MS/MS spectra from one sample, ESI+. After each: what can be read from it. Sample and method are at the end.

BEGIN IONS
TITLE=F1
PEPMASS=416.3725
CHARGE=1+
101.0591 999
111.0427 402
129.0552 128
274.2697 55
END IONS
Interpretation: Ion formula C24H50NO4+; adduct and structure open. This scan alone may not settle the call. Estimated probability 0.90. RT = 9 s.
Fragment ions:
- m/z 101.0591 C5H9O2+
- m/z 111.0427 C6H7O2+
Ranked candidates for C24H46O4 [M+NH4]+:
- 0.15 6-octadecoxy-6-oxohexanoic acid, CCCCCCCCCCCCCCCCCCOC(=O)CCCCC(=O)O
- 0.11 6-(16-methylheptadecoxy)-6-oxohexanoic acid, CC(C)CCCCCCCCCCCCCCCOC(=O)CCCCC(=O)O
- 0.05 bis(7-methyloctyl) hexanedioate, CC(C)CCCCCCOC(=O)CCCCC(=O)OCCCCCCC(C)C
- 0.03 1-O-decyl 6-O-(6-methylheptyl) hexanedioate, CCCCCCCCCCOC(=O)CCCCC(=O)OCCCCCC(C)C
- 0.03 6-O-(11-methyldodecyl) 1-O-pentyl hexanedioate, CCCCCOC(=O)CCCCC(=O)OCCCCCCCCCCC(C)C
- 0.63 not listed

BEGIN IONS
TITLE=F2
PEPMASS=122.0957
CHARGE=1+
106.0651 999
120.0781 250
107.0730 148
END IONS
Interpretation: [M+H]+ of C8H11N; best candidate, uncertain: N,N-Dimethylaniline, CN(C)c1ccccc1. Estimated probability 0.58. RT = 15 s.
Fragment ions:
- m/z 106.0651 C7H8N+ (CH4 lost)
- m/z 107.0730 C7H9N+•
Ranked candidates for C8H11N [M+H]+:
- 0.58 N,N-Dimethylaniline, CN(C)c1ccccc1
- 0.05 2,4,6-Trimethylpyridine, Cc1cc(C)nc(C)c1
- 0.37 not listed

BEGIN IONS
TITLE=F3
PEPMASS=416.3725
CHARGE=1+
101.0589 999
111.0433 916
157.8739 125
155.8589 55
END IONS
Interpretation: C24H50NO4+; most likely C24H46O4 as [M+NH4]+. No structure assigned. Estimated probability 0.72. RT = 18 s.
Fragment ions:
- m/z 101.0589 C5H9O2+
- m/z 111.0433 C6H7O2+
Ranked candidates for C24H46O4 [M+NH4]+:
- 0.18 6-octadecoxy-6-oxohexanoic acid, CCCCCCCCCCCCCCCCCCOC(=O)CCCCC(=O)O
- 0.14 6-(16-methylheptadecoxy)-6-oxohexanoic acid, CC(C)CCCCCCCCCCCCCCCOC(=O)CCCCC(=O)O
- 0.06 bis(7-methyloctyl) hexanedioate, CC(C)CCCCCCOC(=O)CCCCC(=O)OCCCCCCC(C)C
- 0.04 1-O-decyl 6-O-(6-methylheptyl) hexanedioate, CCCCCCCCCCOC(=O)CCCCC(=O)OCCCCCC(C)C
- 0.03 6-O-(11-methyldodecyl) 1-O-pentyl hexanedioate, CCCCCOC(=O)CCCCC(=O)OCCCCCCCCCCC(C)C
- 0.55 not listed

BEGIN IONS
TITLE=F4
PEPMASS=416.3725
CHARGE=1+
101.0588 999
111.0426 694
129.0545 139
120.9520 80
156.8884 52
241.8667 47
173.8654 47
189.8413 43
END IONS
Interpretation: Ion formula C24H50NO4+; adduct and structure open. This scan alone may not settle the call. Estimated probability 0.91. RT = 22 s.
Fragment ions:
- m/z 101.0588 C5H9O2+
- m/z 111.0426 C6H7O2+
- m/z 129.0545 C6H9O3+
Ranked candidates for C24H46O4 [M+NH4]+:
- 0.15 6-octadecoxy-6-oxohexanoic acid, CCCCCCCCCCCCCCCCCCOC(=O)CCCCC(=O)O
- 0.11 6-(16-methylheptadecoxy)-6-oxohexanoic acid, CC(C)CCCCCCCCCCCCCCCOC(=O)CCCCC(=O)O
- 0.05 bis(7-methyloctyl) hexanedioate, CC(C)CCCCCCOC(=O)CCCCC(=O)OCCCCCCC(C)C
- 0.03 1-O-decyl 6-O-(6-methylheptyl) hexanedioate, CCCCCCCCCCOC(=O)CCCCC(=O)OCCCCCC(C)C
- 0.03 6-O-(11-methyldodecyl) 1-O-pentyl hexanedioate, CCCCCOC(=O)CCCCC(=O)OCCCCCCCCCCC(C)C
- 0.63 not listed

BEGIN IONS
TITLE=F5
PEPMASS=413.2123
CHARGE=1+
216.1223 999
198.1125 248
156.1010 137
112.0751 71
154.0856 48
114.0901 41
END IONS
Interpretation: Fragments with one fitting formula: 156.1010 C8H14NO2+, 112.0751 C6H10NO+. RT = 40 s

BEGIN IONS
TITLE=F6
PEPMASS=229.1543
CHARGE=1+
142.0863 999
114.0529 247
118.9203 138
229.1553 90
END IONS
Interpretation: C11H21N2O3+; most likely C11H20N2O3 as [M+H]+. No structure assigned. Estimated probability 0.88. RT = 53 s.
Fragment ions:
- m/z 142.0863 C7H12NO2+ (C4H9NO lost)
- m/z 229.1553 C11H21N2O3+ (precursor)

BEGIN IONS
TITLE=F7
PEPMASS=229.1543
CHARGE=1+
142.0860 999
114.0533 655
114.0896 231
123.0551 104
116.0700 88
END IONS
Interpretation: [M]+ of C11H21N2O3; best candidate, uncertain: Tmap, CC(C(=O)N1CCCC1C(=O)[O-])[N+](C)(C)C. Estimated probability 0.65. RT = 56 s.
Fragment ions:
- m/z 116.0700 C5H10NO2+ (C6H11NO lost)
- m/z 123.0551 C6H7N2O+ (C5H14O2 lost)
- m/z 142.0860 C7H12NO2+ (C4H9NO lost)
Ranked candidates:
- 0.65 Tmap, CC(C(=O)N1CCCC1C(=O)[O-])[N+](C)(C)C as [M]+
- 0.03 C[N+](C)(C)CCC(=O)N1CCCC1C(=O)O as [M]+ (in silico)
- 0.32 not listed

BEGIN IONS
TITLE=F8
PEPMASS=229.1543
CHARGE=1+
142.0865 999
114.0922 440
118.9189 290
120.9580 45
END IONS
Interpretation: C11H21N2O3+; most likely C11H20N2O3 as [M+H]+. No structure assigned. Estimated probability 0.88. RT = 57 s.
Fragment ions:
- m/z 142.0865 C7H12NO2+ (C4H9NO lost)

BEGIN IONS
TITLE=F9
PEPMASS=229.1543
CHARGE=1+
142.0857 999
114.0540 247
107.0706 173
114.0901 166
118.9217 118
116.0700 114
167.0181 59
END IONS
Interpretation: [M]+ of C11H21N2O3; best candidate, uncertain: Tmap, CC(C(=O)N1CCCC1C(=O)[O-])[N+](C)(C)C. Estimated probability 0.65. RT = 58 s.
Fragment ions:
- m/z 107.0706 C4H11O3+ (C7H10N2 lost)
- m/z 114.0540 C5H8NO2+ (C6H13NO lost)
- m/z 114.0901 C6H12NO+ (C5H9NO2 lost)
- m/z 116.0700 C5H10NO2+ (C6H11NO lost)
- m/z 142.0857 C7H12NO2+ (C4H9NO lost)
Ranked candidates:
- 0.65 Tmap, CC(C(=O)N1CCCC1C(=O)[O-])[N+](C)(C)C as [M]+
- 0.03 C[N+](C)(C)CCC(=O)N1CCCC1C(=O)O as [M]+ (in silico)
- 0.32 not listed

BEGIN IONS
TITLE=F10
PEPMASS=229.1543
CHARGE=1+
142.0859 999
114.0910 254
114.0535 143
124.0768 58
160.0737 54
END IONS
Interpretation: [M]+ of C11H21N2O3; best candidate, uncertain: Tmap, CC(C(=O)N1CCCC1C(=O)[O-])[N+](C)(C)C. Estimated probability 0.67. RT = 60 s.
Fragment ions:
- m/z 114.0535 C5H8NO2+ (C6H13NO lost)
- m/z 114.0910 C6H12NO+ (C5H9NO2 lost)
- m/z 142.0859 C7H12NO2+ (C4H9NO lost)
Ranked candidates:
- 0.67 Tmap, CC(C(=O)N1CCCC1C(=O)[O-])[N+](C)(C)C as [M]+
- 0.03 C[N+](C)(C)CCC(=O)N1CCCC1C(=O)O as [M]+ (in silico)
- 0.30 not listed

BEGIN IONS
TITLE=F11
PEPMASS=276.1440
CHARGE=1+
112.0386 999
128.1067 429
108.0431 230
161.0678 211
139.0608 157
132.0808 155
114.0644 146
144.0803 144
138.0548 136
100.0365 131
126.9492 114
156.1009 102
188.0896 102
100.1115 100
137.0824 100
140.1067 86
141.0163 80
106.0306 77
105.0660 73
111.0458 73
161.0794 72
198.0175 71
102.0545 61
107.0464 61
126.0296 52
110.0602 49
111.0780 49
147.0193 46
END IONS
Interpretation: Formula candidates: C12H22NO6+, score 0.27. Losses from the precursor: C6H8O6 to 100.1115. Fragments with one fitting formula: 156.1009 C8H14NO2+, 140.1067 C8H14NO+, 139.0608 C5H7N4O+, 128.1067 C7H14NO+, 112.0386 C5H6NO2+, 102.0545 C4H8NO2+, 100.1115 C6H14N+. RT = 60 s

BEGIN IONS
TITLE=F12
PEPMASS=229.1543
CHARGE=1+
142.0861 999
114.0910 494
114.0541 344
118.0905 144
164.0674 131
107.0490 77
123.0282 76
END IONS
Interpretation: [M]+ of C11H21N2O3; best candidate, uncertain: Tmap, CC(C(=O)N1CCCC1C(=O)[O-])[N+](C)(C)C. Estimated probability 0.63. RT = 61 s.
Fragment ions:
- m/z 107.0490 C7H7O+ (C4H14N2O2 lost)
- m/z 114.0541 C5H8NO2+ (C6H13NO lost)
- m/z 114.0910 C6H12NO+ (C5H9NO2 lost)
- m/z 142.0861 C7H12NO2+ (C4H9NO lost)
Ranked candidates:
- 0.63 Tmap, CC(C(=O)N1CCCC1C(=O)[O-])[N+](C)(C)C as [M]+
- 0.03 C[N+](C)(C)CCC(=O)N1CCCC1C(=O)O as [M]+ (in silico)
- 0.34 not listed

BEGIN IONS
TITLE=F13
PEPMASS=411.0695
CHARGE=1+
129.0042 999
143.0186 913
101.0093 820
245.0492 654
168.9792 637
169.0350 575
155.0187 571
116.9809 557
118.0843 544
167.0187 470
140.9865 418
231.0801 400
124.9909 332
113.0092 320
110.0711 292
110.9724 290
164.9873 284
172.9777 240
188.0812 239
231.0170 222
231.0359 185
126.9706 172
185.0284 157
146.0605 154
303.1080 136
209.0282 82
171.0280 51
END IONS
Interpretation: Fragments with one fitting formula: 171.0280 C7H7O5+, 110.0711 C5H8N3+. RT = 61 s

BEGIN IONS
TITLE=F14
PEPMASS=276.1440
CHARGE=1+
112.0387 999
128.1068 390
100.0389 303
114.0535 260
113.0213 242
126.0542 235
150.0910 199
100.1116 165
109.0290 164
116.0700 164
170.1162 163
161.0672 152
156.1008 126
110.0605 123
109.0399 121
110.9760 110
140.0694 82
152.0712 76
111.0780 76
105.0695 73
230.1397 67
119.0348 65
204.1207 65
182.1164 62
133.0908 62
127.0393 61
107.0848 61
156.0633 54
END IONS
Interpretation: Formula candidates: C12H22NO6+, score 0.59. Top candidate: [M+H]+ of C12H21NO6. If C12H22NO6+: fragment formulas: 182.1164 C10H16NO2+, 170.1162 C9H16NO2+, 156.1008 C8H14NO2+, 150.0910 C9H12NO+, 140.0694 C7H10NO2+, 128.1068 C7H14NO+, 126.0542 C6H8NO2+, 116.0700 C5H10NO2+, 114.0535 C5H8NO2+, 112.0387 C5H6NO2+, 107.0848 C8H11+, 105.0695 C8H9+, 100.1116 C6H14N+, 100.0389 C4H6NO2+. Losses from the precursor: C6H8O6 to 100.1116. RT = 62 s

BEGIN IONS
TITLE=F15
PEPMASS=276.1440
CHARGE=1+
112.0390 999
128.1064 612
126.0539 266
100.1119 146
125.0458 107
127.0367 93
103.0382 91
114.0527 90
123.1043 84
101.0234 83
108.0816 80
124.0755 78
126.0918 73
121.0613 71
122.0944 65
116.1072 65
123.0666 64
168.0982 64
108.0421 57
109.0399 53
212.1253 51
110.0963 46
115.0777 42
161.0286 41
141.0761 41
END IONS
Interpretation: Formula candidates: C12H22NO6+, score 0.43. Losses from the precursor: C6H8O6 to 100.1119. Fragments with one fitting formula: 128.1064 C7H14NO+, 126.0539 C6H8NO2+, 124.0755 C7H10NO+, 112.0390 C5H6NO2+, 103.0382 C4H7O3+, 101.0234 C4H5O3+, 100.1119 C6H14N+. RT = 63 s

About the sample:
Sample origin: Oldenlandia diffusa
Acquired on: 6545 Q-TOF LC/MS
Preparation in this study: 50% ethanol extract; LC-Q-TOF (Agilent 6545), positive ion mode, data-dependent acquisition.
This injection: material: herbal medicine (traditional Chinese medicine) extract; extract: 50% ethanol
Title: TCM BHSSC 50% EtOH extract Positive ion data
